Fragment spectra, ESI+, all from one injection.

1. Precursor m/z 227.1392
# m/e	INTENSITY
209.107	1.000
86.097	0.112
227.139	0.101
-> Best ion formula, uncertain: C11H19N2O3+. Much of the strong signal is not assigned to this ion. Retention time: 8.2 min.

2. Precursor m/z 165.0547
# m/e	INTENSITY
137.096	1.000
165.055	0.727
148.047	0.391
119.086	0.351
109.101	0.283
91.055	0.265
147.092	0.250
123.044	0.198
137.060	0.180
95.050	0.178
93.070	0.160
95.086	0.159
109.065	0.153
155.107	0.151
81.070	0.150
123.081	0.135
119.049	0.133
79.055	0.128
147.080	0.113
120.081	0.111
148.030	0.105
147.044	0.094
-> Losses from the precursor: CO to 137.060, C2H2O to 123.044, CH2O2 to 119.049, C2H2O3 to 91.055. Low-mass fragments fit 123.044 C7H7O2+, 109.065 C7H9O+, 95.050 C6H7O+, 93.070 C7H9+, 91.055 C7H7+, 81.070 C6H9+, 79.055 C6H7+. Retention time: 8.3 min.

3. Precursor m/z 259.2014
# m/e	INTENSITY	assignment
86.097	1.000	C5H12N+
146.118	0.349	C7H16NO2+
121.065	0.184	C8H9O+
139.123	0.141	C8H15N2+
72.081	0.081	C4H10N+
160.133	0.075	C8H18NO2+
232.072	0.049
188.082	0.047
120.081	0.043	C8H10N+
-> [M+H]+ of C13H26N2O3; probably Leu-leu-ome, COC(=O)C(CC(C)C)NC(=O)C(N)CC(C)C or a near isomer. (p = 0.74). Retention time: 8.3 min.
Ranked candidates for C13H26N2O3 [M+H]+: Leu-leu-ome, COC(=O)C(CC(C)C)NC(=O)C(N)CC(C)C, p=0.50; something else, p=0.50

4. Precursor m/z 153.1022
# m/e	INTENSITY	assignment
81.070	1.000	C6H9+
109.101	0.794
109.065	0.782	C7H9O+
113.964	0.681
83.050	0.678	C5H7O+
137.096	0.637
85.065	0.612	C5H9O+
95.050	0.596	C6H7O+
72.938	0.572
131.974	0.569
95.086	0.552	C7H11+
137.060	0.509
90.948	0.342
97.065	0.326	C6H9O+
71.050	0.312	C4H7O+
79.055	0.266	C6H7+
93.070	0.262	C7H9+
113.060	0.255
91.055	0.231	C7H7+
111.081	0.231	C7H11O+
81.034	0.204	C5H5O+
109.029	0.185
-> Best ion formula, uncertain: C8H13N2O+. Possibly formed in the source. (p = 0.78). Retention time: 8.3 min.

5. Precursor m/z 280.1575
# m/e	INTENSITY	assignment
141.127	1.000	C9H17O+
81.070	0.629	C6H9+
262.147	0.619	C12H24NO3S+
220.060	0.344
134.027	0.252	C4H8NO2S+
120.012	0.244	C3H6NO2S+
123.117	0.208	C9H15+
71.050	0.198	C4H7O+
245.120	0.178	C12H21O3S+
88.022	0.177	C3H6NS+
219.057	0.169
262.216	0.159
95.086	0.151	C7H11+
122.027	0.120	C3H8NO2S+
99.081	0.118	C6H11O+
86.097	0.118	C5H12N+
71.086	0.118	C5H11+
244.136	0.110	C12H22NO2S+
262.177	0.096
196.065	0.093
144.081	0.092	C10H10N+
93.070	0.081	C7H9+
-> Tentatively S-(1,4-dihydroxynonan-3-yl)-cysteine, CCCCCC(O)C(CCO)SCC(N)C(=O)O (C12H25NO4S, [M+H]+). (p = 0.59). Retention time: 8.3 min.
Ranked candidates for C12H25NO4S [M+H]+: S-(1,4-dihydroxynonan-3-yl)-cysteine, CCCCCC(O)C(CCO)SCC(N)C(=O)O, p=0.59; something else, p=0.41

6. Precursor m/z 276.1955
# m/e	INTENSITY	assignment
276.196	1.000	precursor
258.185	0.081	C17H24NO+
70.066	0.046	C4H8N+
182.080	0.044
72.081	0.043	C4H10N+
202.086	0.041
240.159	0.037
220.133	0.030	C13H18NO2+
174.091	0.030	C11H12NO+
175.152	0.029
71.050	0.029	C4H7O+
88.076	0.021	C4H10NO+
258.166	0.021
74.061	0.020	C3H8NO+
170.118	0.020	C9H16NO2+
173.130	0.019
181.076	0.019
106.087	0.018	C4H12NO2+
174.132	0.018
215.095	0.017
188.070	0.016
86.097	0.015	C5H12N+
-> Best ion formula, uncertain: C17H26NO2+. (p = 0.77). Retention time: 8.4 min.

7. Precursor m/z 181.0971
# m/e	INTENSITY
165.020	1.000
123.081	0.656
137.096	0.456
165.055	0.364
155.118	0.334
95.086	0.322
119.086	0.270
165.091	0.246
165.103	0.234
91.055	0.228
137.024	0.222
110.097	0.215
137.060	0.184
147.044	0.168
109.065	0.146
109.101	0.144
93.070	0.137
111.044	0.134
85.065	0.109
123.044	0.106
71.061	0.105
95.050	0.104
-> Best ion formula, uncertain: C9H13N2O2+. Retention time: 8.4 min.

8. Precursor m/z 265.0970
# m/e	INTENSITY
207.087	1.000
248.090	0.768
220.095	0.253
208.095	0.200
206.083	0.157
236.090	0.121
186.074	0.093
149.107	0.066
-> The ion is C16H13N2O2+. This scan alone may not settle the call. Much of the strong signal is not assigned to this ion. Retention time: 8.4 min.

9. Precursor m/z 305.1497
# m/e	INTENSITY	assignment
305.151	1.000	precursor
269.128	0.312	C16H17N2O2+
287.141	0.212
227.118	0.200	C14H15N2O+
215.118	0.120	C13H15N2O+
175.087	0.101	C10H11N2O+
174.066	0.089
241.134	0.086	C15H17N2O+
107.050	0.075	C7H7O+
147.092	0.067	C9H11N2+
121.065	0.062	C8H9O+
193.097	0.054	C10H13N2O2+
70.066	0.048	C4H8N+
106.065	0.047	C7H8N+
81.034	0.046	C5H5O+
121.076	0.044	C7H9N2+
151.086	0.044	C8H11N2O+
84.081	0.039	C5H10N+
91.055	0.039	C7H7+
80.050	0.038	C5H6N+
145.076	0.037	C9H9N2+
163.087	0.036	C9H11N2O+
-> Best ion formula, uncertain: C16H21N2O4+. This scan alone may not settle the call. (p = 0.88). Retention time: 8.4 min.
Ranked candidates for C16H20N2O4 [M+H]+: OCC1C(O)C(O)C(O)c2nc(CCc3ccccc3)cn21, p=0.11; something else, p=0.89

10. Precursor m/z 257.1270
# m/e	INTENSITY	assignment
257.130	1.000	precursor
239.155	0.554
103.055	0.418	C8H7+
95.013	0.383	C5H3O2+
109.076	0.312	C6H9N2+
131.049	0.299	C9H7O+
107.050	0.205	C7H7O+
86.097	0.169	C5H12N+
225.103	0.157	C14H13N2O+
144.102	0.147
211.124	0.146	C14H15N2+
116.071	0.128	C5H10NO2+
70.066	0.115	C4H8N+
137.071	0.109	C7H9N2O+
79.055	0.105	C6H7+
96.017	0.098
210.124	0.094
95.086	0.088	C7H11+
84.081	0.087	C5H10N+
225.138	0.087
121.065	0.086	C8H9O+
239.081	0.083
-> Best ion formula, uncertain: C15H17N2O2+. (p = 0.65). Retention time: 8.4 min.

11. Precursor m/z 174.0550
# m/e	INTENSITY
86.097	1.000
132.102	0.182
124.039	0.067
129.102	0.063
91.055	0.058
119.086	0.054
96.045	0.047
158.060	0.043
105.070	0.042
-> Best ion formula, uncertain: C10H8NO2+. This scan alone may not settle the call. Much of the strong signal is not assigned to this ion. Retention time: 8.4 min.

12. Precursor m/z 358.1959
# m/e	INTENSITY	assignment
86.097	1.000	C5H12N+
116.071	0.772	C5H10NO2+
258.170	0.579	C13H24NO4+
70.066	0.298	C4H8N+
101.024	0.218	C4H5O3+
136.062	0.164
145.050	0.138	C6H9O4+
84.081	0.123	C5H10N+
201.112	0.105	C10H17O4+
218.139	0.097	C10H20NO4+
72.081	0.089	C4H10N+
85.065	0.079	C5H9O+
225.123	0.077	C11H17N2O3+
102.092	0.071	C5H12NO+
130.065	0.070	C9H8N+
226.119	0.060	C10H16N3O3+
81.070	0.059	C6H9+
186.128	0.055	C13H16N+
99.045	0.046	C5H7O2+
144.081	0.045	C10H10N+
199.180	0.045	C11H23N2O+
180.113	0.042	C9H14N3O+
-> C16H28N3O6+; most likely C16H27N3O6 as [M+H]+. No structure assigned. (p = 0.87). Retention time: 8.5 min.

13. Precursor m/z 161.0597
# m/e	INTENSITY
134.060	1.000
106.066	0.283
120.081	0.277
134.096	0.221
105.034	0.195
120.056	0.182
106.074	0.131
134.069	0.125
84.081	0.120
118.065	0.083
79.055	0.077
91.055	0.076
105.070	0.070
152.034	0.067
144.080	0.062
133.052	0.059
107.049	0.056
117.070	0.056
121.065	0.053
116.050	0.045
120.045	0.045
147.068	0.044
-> Low-mass fragments fit 121.065 C8H9O+, 120.056 C6H6N3+, 117.070 C9H9+, 107.049 C7H7O+, 105.070 C8H9+, 91.055 C7H7+, 84.081 C5H10N+, 79.055 C6H7+. Retention time: 8.5 min.

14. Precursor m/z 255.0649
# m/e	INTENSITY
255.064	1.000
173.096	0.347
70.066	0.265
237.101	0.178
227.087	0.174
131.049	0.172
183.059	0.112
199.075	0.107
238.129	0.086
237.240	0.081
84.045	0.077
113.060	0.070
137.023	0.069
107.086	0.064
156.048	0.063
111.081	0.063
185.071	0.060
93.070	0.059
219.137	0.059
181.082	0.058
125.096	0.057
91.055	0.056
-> Low-mass fragments fit 113.060 C6H9O2+, 111.081 C7H11O+, 93.070 C7H9+, 91.055 C7H7+, 84.045 C4H6NO+. Retention time: 8.5 min.

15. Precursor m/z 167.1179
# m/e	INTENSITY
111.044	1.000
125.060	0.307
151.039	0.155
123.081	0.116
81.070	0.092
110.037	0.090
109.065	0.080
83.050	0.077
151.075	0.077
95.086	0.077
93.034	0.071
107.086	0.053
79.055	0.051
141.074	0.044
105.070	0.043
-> Best ion formula, uncertain: C9H15N2O+. This scan alone may not settle the call. Much of the strong signal is not assigned to this ion. Retention time: 8.5 min.

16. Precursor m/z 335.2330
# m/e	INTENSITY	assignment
335.232	1.000	precursor
149.132	0.615	C11H17+
142.086	0.553	C7H12NO2+
109.101	0.421	C8H13+
167.143	0.322	C11H19O+
107.086	0.189	C8H11+
121.101	0.132	C9H13+
95.086	0.112	C7H11+
73.065	0.101	C4H9O+
93.070	0.076	C7H9+
123.117	0.059	C9H15+
159.117	0.058	C12H15+
141.102	0.051	C7H13N2O+
81.070	0.049	C6H9+
177.127	0.047	C12H17O+
83.086	0.038	C6H11+
137.096	0.028	C9H13O+
125.096	0.026	C8H13O+
-> C19H31N2O3+; most likely C19H30N2O3 as [M+H]+. No structure assigned. (p = 0.79). Retention time: 8.5 min.

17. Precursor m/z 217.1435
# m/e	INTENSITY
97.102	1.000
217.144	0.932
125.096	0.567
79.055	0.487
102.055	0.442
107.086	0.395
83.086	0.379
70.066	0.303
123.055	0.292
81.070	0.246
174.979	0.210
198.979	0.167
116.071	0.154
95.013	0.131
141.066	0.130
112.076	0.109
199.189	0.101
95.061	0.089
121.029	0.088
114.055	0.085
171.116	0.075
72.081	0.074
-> Low-mass fragments fit 125.096 C8H13O+, 97.102 C7H13+, 95.061 C5H7N2+, 83.086 C6H11+, 81.070 C6H9+, 72.081 C4H10N+. Retention time: 8.5 min.

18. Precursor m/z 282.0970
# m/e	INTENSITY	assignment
136.076	1.000	C8H10NO+ tyrosine immonium
218.081	0.340	C12H12NO3+
165.055	0.307	C9H9O3+ (*C(Cc1ccc(O)cc1)C(=O)O)
119.049	0.233	C8H7O+
236.092	0.196	C12H14NO4+
101.024	0.188	C4H5O3+ (*C(=O)CCC(=O)O)
123.044	0.181	C7H7O2+
182.081	0.173	C9H12NO3+ (*NC(Cc1ccc(O)cc1)C(=O)O)
264.087	0.121	C13H14NO5+
200.071	0.107	C12H10NO2+
147.044	0.105	C9H7O2+
91.055	0.093	C7H7+ benzyl/tropylium
70.066	0.073	C4H8N+
100.040	0.064	C4H6NO2+
157.076	0.062
185.071	0.056
73.029	0.050	C3H5O2+
130.065	0.047	C9H8N+
246.076	0.041	C13H12NO4+
-> [M+H]+ of C13H15NO6, probably O=C(O)CCC(=O)NC(Cc1ccc(O)cc1)C(=O)O. (p = 0.73). Retention time: 8.5 min.
Ranked candidates for C13H15NO6 [M+H]+: O=C(O)CCC(=O)NC(Cc1ccc(O)cc1)C(=O)O, p=0.73; something else, p=0.27

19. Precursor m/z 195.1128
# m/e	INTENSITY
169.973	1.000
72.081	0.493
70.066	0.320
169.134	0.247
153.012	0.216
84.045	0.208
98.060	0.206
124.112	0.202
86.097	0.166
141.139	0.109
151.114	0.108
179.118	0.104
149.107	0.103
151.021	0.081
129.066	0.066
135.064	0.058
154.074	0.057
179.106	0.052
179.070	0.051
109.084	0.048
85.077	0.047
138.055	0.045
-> Best ion formula, uncertain: C10H15N2O2+. Retention time: 8.5 min.

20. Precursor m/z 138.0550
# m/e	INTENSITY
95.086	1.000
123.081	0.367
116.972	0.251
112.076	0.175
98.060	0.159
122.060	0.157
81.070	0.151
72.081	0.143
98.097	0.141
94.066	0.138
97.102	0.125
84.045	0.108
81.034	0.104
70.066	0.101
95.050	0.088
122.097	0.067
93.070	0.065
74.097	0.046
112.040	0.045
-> Best ion formula, uncertain: C7H8NO2+. Much of the strong signal is not assigned to this ion. Retention time: 8.5 min.

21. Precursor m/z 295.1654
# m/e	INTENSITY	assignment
139.050	1.000	C6H7N2O2+
277.191	0.633
175.123	0.610	C11H15N2+
121.065	0.460	C8H9O+
105.070	0.408	C8H9+
245.165	0.312
263.175	0.231
178.123	0.213	C11H16NO+
93.070	0.179	C7H9+
86.097	0.176	C5H12N+
121.040	0.175	C6H5N2O+
120.081	0.166	C8H10N+
85.029	0.163	C4H5O2+
70.066	0.156	C4H8N+
164.107	0.155	C10H14NO+
221.130	0.149	C12H17N2O2+
91.055	0.119	C7H7+
136.076	0.115	C8H10NO+
83.050	0.111	C5H7O+
95.086	0.111	C7H11+
277.137	0.109
231.186	0.107
-> Best ion formula, uncertain: C15H23N2O4+. This scan alone may not settle the call. (p = 0.68). Retention time: 8.6 min.

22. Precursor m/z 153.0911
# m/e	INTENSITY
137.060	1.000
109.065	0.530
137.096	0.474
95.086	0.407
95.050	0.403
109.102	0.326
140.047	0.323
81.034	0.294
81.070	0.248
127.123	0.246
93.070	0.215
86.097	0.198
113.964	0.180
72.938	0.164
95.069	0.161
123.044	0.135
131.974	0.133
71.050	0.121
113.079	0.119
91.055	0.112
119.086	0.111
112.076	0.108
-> Losses from the precursor: CO2 to 109.102, C2H4O2 to 93.070. Low-mass fragments fit 137.096 C9H13O+, 123.044 C7H7O2+, 119.086 C9H11+, 112.076 C6H10NO+, 109.102 C8H13+, 109.065 C7H9O+, 95.086 C7H11+, 95.050 C6H7O+, 93.070 C7H9+, 91.055 C7H7+, 81.070 C6H9+, 81.034 C5H5O+. Retention time: 8.6 min.

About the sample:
Acquired on: Q Exactive
Study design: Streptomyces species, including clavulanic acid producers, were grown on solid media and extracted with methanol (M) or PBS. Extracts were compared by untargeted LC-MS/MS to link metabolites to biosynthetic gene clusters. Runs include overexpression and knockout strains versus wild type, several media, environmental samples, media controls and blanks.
Medium: MYM
Run type: medium control
Extract: methanol
Dataset: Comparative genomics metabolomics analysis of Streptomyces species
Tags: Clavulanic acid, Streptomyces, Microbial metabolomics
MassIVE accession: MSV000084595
